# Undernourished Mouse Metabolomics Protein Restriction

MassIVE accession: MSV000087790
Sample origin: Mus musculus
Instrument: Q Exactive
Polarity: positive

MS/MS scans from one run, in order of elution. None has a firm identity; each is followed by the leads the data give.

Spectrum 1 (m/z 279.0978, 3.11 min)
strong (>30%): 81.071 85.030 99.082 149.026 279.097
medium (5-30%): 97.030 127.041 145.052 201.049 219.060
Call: Ion formula probably C13H15N2O5+. This spectrum alone may not be enough to confirm it.

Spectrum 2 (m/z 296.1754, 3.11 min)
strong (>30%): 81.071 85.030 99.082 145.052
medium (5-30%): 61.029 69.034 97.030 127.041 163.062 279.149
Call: Neutral losses: NH3 to 279.149.

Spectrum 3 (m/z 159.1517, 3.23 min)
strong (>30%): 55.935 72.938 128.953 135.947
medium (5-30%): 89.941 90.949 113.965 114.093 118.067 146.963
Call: Likely inorganic or metal-containing ion.
